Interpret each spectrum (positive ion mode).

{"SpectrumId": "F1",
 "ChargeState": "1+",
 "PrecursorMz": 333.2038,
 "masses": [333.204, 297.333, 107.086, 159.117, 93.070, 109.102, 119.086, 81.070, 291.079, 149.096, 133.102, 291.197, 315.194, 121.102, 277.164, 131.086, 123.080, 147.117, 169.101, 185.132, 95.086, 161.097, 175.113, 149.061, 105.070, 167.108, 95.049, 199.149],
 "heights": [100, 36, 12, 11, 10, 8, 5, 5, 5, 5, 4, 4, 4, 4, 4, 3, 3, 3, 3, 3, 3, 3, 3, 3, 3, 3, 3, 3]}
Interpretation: Best ion formula, uncertain: C18H30NaO4+. This scan alone may not settle the call. Confidence 0.76. Observed at 10.2 min.
Peak assignments: 333.204 precursor; 315.194 C18H28NaO3+ (loss of H2O); 291.197 C18H27O3+ (loss of H3NaO); 199.149 C15H19+; 175.113 C12H15O+; 169.101 C13H13+; 161.097 C11H13O+; 159.117 C12H15+; 149.096 C10H13O+; 149.061 C9H9O2+; 147.117 C11H15+; 133.102 C10H13+; 131.086 C10H11+; 123.080 C8H11O+; 121.102 C9H13+; 119.086 C9H11+; 109.102 C8H13+; 107.086 C8H11+; 105.070 C8H9+; 95.086 C7H11+; 95.049 C6H7O+; 93.070 C7H9+; 81.070 C6H9+

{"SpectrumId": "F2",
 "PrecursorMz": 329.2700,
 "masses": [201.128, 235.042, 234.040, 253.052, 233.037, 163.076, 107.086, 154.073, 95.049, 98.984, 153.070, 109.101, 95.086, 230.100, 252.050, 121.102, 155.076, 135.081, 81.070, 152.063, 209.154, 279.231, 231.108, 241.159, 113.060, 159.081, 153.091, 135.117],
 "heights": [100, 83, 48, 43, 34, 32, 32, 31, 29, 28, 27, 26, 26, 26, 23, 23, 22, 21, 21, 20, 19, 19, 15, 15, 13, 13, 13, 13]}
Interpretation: Best ion formula, uncertain: C19H37O4+. This scan alone may not settle the call. Observed at 10.2 min.

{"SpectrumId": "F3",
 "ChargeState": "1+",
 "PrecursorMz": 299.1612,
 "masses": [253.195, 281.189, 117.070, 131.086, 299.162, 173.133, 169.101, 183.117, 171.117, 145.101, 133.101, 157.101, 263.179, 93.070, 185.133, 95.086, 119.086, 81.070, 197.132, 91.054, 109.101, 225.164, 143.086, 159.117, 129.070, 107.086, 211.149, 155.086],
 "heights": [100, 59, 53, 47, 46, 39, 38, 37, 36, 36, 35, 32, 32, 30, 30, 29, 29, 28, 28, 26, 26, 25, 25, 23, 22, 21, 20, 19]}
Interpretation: Best ion formula, uncertain: C17H24NaO3+. Another ion of the same compound would help confirm this. Confidence 0.80. Observed at 10.3 min.
Peak assignments: 299.162 precursor; 225.164 C17H21+ (loss of H3NaO3); 211.149 C16H19+ (loss of CH5NaO3); 197.132 C15H17+; 185.133 C14H17+; 183.117 C14H15+; 173.133 C13H17+; 171.117 C13H15+; 169.101 C13H13+; 159.117 C12H15+; 157.101 C12H13+; 155.086 C12H11+; 145.101 C11H13+; 143.086 C11H11+; 133.101 C10H13+; 131.086 C10H11+; 129.070 C10H9+; 119.086 C9H11+; 117.070 C9H9+; 109.101 C8H13+; 107.086 C8H11+; 95.086 C7H11+; 93.070 C7H9+; 91.054 C7H7+; 81.070 C6H9+

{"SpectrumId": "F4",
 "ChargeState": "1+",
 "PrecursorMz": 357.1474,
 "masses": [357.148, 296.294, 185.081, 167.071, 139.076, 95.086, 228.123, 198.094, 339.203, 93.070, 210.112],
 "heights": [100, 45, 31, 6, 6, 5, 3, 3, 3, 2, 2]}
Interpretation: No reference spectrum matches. No formula scored well. Low-mass fragments fit 95.086 C7H11+, 93.070 C7H9+. Observed at 10.3 min.

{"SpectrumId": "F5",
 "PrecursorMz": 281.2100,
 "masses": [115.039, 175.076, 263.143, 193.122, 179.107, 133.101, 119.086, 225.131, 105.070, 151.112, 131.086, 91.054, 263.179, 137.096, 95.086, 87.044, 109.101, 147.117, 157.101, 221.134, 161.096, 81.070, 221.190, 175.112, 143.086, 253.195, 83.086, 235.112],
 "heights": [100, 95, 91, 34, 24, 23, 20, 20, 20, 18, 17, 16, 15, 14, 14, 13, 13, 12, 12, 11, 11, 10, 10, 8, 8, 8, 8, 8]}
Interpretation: Best ion formula, uncertain: C17H29O3+. Confidence 0.81. Observed at 10.3 min.
Peak assignments: 221.190 C15H25O+ (loss of C2H4O2); 193.122 C12H17O2+ (loss of C5H12O); 179.107 C11H15O2+; 151.112 C10H15O+; 147.117 C11H15+; 143.086 C11H11+; 137.096 C9H13O+; 133.101 C10H13+; 131.086 C10H11+; 119.086 C9H11+; 115.039 C5H7O3+; 109.101 C8H13+; 105.070 C8H9+; 95.086 C7H11+; 91.054 C7H7+; 87.044 C4H7O2+; 83.086 C6H11+; 81.070 C6H9+

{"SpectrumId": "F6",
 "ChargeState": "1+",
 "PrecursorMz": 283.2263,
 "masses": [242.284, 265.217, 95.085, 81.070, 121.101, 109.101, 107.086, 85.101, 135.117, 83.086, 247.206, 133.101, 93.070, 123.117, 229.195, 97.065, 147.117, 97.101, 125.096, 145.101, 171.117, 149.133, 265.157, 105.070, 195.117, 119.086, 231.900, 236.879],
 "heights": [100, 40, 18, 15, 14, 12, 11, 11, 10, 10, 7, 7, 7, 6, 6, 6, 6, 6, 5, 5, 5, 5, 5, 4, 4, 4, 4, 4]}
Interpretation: The ion is C17H31O3+. This scan alone may not settle the call. Confidence 0.92. Observed at 10.3 min.
Peak assignments: 265.217 C17H29O2+ (loss of H2O); 247.206 C17H27O+ (loss of 2 H2O); 229.195 C17H25+ (loss of 3 H2O); 149.133 C11H17+; 147.117 C11H15+; 145.101 C11H13+; 135.117 C10H15+; 133.101 C10H13+; 125.096 C8H13O+; 123.117 C9H15+; 121.101 C9H13+; 119.086 C9H11+; 109.101 C8H13+; 107.086 C8H11+; 105.070 C8H9+; 97.101 C7H13+; 97.065 C6H9O+; 95.085 C7H11+; 93.070 C7H9+; 85.101 C6H13+; 83.086 C6H11+; 81.070 C6H9+

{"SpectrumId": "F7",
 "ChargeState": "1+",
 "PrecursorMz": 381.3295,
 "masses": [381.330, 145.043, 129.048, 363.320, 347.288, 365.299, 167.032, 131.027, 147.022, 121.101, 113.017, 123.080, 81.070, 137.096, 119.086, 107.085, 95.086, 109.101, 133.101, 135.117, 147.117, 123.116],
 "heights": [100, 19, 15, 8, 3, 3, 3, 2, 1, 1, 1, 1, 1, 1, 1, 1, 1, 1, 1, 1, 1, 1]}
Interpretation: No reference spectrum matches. No formula scored well. Mass differences fit H2O to 363.320. Low-mass fragments fit 123.080 C8H11O+, 121.101 C9H13+, 81.070 C6H9+. Observed at 10.3 min.

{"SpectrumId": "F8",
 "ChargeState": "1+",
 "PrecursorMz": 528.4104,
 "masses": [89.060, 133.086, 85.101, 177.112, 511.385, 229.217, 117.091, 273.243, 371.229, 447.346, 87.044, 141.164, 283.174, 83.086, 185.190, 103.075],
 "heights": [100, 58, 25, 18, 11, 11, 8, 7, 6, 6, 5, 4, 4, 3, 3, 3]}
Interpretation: [M+NH4]+ of C26H54O9; a weak lead is CCCCCCCCCCOCCOCCOCCOCCOCCOCCOCCOCCO or something close to it. Class: Organooxygen compounds. Confidence 0.69. Observed at 10.3 min.
Ranked candidates for C26H54O9 [M+NH4]+: CCCCCCCCCCOCCOCCOCCOCCOCCOCCOCCOCCO, p=0.69; none of these, p=0.31
Peak assignments: 511.385 C26H55O9+ (loss of NH3); 371.229 C16H35O9+; 273.243 C16H33O3+; 229.217 C14H29O2+; 177.112 C8H17O4+; 141.164 C10H21+; 133.086 C6H13O3+; 117.091 C6H13O2+; 89.060 C4H9O2+; 87.044 C4H7O2+; 85.101 C6H13+

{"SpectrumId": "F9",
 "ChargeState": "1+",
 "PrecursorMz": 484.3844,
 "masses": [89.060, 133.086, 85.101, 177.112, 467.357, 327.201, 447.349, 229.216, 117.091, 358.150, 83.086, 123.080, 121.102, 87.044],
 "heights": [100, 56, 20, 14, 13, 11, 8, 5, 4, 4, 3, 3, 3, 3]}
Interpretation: [M+NH4]+ of C24H50O8; a weak lead is CCCCCCCCCCOCCOCCOCCOCCOCCOCCOCCO or something close to it. Class: Organooxygen compounds. Confidence 0.64. Observed at 10.4 min.
Ranked candidates for C24H50O8 [M+NH4]+: CCCCCCCCCCOCCOCCOCCOCCOCCOCCOCCO, p=0.64; none of these, p=0.36
Peak assignments: 467.357 C24H51O8+ (loss of NH3); 327.201 C14H31O8+; 229.216 C14H29O2+; 177.112 C8H17O4+; 133.086 C6H13O3+; 89.060 C4H9O2+; 85.101 C6H13+

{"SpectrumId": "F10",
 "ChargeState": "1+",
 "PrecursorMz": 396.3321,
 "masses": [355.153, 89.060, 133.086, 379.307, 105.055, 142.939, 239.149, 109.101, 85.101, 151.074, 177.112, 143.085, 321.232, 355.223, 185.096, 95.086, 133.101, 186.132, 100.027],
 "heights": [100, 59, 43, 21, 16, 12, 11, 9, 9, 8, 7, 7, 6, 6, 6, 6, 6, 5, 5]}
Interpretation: Ion C20H46NO6+, likely [M+NH4]+ of C20H42O6; structure open. Class: Organooxygen compounds. Confidence 0.95. Observed at 10.4 min.
Ranked candidates for C20H42O6 [M+NH4]+: 2-[2-[2-[2-(2-decoxyethoxy)ethoxy]ethoxy]ethoxy]ethanol, CCCCCCCCCCOCCOCCOCCOCCOCCO, p=0.32; CCCCCCC(C)CCOCCOCCOCCOCCOCCO, p=0.05; CCCCCCCC(C)COCCOCCOCCOCCOCCO, p=0.03; none of these, p=0.60
Peak assignments: 379.307 C20H43O6+ (loss of NH3); 239.149 C10H23O6+; 177.112 C8H17O4+; 143.085 C11H11+; 133.101 C10H13+; 133.086 C6H13O3+; 109.101 C8H13+; 105.055 C4H9O3+; 95.086 C7H11+; 89.060 C4H9O2+; 85.101 C6H13+

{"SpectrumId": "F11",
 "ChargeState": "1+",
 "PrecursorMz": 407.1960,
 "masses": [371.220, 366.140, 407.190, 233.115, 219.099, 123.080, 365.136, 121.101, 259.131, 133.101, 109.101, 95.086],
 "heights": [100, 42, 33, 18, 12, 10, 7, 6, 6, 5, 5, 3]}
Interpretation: Ion C21H33ClNaO4+, likely [M+Na]+ of C21H33ClO4; structure open. Confidence 0.86. Observed at 10.4 min.
Peak assignments: 371.220 C21H32NaO4+ (loss of HCl); 259.131 C14H20NaO3+; 233.115 C12H18NaO3+; 219.099 C11H16NaO3+; 133.101 C10H13+; 123.080 C8H11O+; 121.101 C9H13+; 109.101 C8H13+

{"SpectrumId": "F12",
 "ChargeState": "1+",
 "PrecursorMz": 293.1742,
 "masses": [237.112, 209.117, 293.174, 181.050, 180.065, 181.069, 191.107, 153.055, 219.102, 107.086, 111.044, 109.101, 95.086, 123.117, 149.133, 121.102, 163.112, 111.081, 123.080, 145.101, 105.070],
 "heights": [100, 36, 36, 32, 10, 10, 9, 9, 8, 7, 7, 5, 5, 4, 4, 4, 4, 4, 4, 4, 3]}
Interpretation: Ion C17H25O4+, likely [M+H]+ of C17H24O4; structure open. Confidence 0.80. Observed at 10.5 min.
Peak assignments: 293.174 precursor; 237.112 C13H17O4+ (loss of C4H8); 219.102 C13H15O3+ (loss of C4H10O); 209.117 C12H17O3+ (loss of C5H8O); 191.107 C12H15O2+; 181.050 C9H9O4+; 153.055 C8H9O3+; 149.133 C11H17+; 123.117 C9H15+; 121.102 C9H13+; 111.044 C6H7O2+; 109.101 C8H13+; 107.086 C8H11+; 95.086 C7H11+

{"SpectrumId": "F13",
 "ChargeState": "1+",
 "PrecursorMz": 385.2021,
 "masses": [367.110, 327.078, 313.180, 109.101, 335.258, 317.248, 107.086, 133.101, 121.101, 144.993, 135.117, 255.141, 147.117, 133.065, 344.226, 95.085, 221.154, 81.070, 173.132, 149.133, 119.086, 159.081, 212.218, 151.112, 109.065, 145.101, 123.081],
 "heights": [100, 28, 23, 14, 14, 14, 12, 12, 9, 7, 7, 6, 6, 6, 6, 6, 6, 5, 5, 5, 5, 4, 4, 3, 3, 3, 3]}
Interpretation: Best ion formula, uncertain: C18H34NaO5S+. This scan alone may not settle the call. Observed at 10.5 min.

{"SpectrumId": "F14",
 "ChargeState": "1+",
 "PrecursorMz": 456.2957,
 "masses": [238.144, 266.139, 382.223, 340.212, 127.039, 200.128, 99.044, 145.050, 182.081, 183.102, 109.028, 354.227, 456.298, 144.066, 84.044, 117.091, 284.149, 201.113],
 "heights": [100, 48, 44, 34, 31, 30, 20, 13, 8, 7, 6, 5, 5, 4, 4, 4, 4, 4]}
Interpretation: Best ion formula, uncertain: C24H42NO7+. Confidence 0.77. Observed at 10.5 min.
Peak assignments: 456.298 precursor; 382.223 C20H32NO6+ (loss of C4H10O); 354.227 C19H32NO5+; 340.212 C18H30NO5+; 266.139 C14H20NO4+; 238.144 C13H20NO3+; 200.128 C10H18NO3+; 183.102 C10H15O3+; 182.081 C9H12NO3+; 145.050 C6H9O4+; 144.066 C6H10NO3+; 127.039 C6H7O3+; 109.028 C6H5O2+; 99.044 C5H7O2+; 84.044 C4H6NO+

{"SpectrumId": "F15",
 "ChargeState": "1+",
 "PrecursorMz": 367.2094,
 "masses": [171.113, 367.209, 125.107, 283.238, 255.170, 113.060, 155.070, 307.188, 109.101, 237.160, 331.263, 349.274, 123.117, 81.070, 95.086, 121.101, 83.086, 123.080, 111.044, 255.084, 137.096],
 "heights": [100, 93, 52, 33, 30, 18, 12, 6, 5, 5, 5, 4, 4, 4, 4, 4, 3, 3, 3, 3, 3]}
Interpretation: Best ion formula, uncertain: C18H32NaO6+. This scan alone may not settle the call. Observed at 10.5 min.

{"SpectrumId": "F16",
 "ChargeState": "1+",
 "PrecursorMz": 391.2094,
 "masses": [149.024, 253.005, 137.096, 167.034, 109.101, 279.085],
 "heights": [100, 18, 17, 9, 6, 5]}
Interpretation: Best ion formula, uncertain: C20H32NaO6+. Confidence 0.67. Observed at 10.5 min.
Peak assignments: 279.085 C12H16NaO6+; 167.034 C8H7O4+; 149.024 C8H5O3+; 137.096 C9H13O+; 109.101 C8H13+

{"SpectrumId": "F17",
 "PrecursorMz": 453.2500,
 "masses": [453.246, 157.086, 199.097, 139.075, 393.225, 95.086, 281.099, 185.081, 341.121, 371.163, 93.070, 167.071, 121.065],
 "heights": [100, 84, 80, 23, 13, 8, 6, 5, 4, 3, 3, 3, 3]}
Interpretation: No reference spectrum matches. Formula candidates: C25H33N4O4+, score 0.31; C24H37O8+, score 0.09. Low-mass fragments fit 157.086 C8H13O3+, 95.086 C7H11+. Observed at 10.6 min.

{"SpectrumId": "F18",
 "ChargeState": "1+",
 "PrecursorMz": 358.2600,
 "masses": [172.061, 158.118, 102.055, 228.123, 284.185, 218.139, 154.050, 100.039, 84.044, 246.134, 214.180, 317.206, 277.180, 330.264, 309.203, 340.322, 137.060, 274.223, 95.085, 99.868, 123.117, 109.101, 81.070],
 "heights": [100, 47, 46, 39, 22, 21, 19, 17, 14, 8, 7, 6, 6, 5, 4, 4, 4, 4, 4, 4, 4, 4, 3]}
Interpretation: Ion C19H36NO5+, likely [M+H]+ of C19H35NO5; structure open. Class: Carboxylic acids and derivatives. Confidence 0.89. Observed at 10.6 min.
Peak assignments: 330.264 C18H36NO4+ (loss of CO); 284.185 C15H26NO4+ (loss of C4H10O); 277.180 C17H25O3+ (loss of C2H11NO2); 246.134 C11H20NO5+; 228.123 C11H18NO4+; 218.139 C10H20NO4+; 214.180 C12H24NO2+; 172.061 C7H10NO4+; 158.118 C8H16NO2+; 154.050 C7H8NO3+; 137.060 C8H9O2+; 102.055 C4H8NO2+; 100.039 C4H6NO2+; 84.044 C4H6NO+

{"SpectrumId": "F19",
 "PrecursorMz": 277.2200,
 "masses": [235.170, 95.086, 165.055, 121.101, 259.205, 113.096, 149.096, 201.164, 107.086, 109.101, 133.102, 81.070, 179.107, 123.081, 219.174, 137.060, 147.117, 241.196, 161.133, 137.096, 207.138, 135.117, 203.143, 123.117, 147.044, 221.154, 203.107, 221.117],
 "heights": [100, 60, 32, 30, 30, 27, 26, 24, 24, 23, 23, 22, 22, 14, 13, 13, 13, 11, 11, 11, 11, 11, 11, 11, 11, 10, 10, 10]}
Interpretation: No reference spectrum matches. No formula scored well. Observed at 10.6 min.

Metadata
Organism or sample type: Pseudo-nitzschia delicatissima
Mass spectrometer: Q-Exactive
Sample: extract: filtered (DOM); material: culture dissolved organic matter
Study: Pseudonitzschia Metabolomes
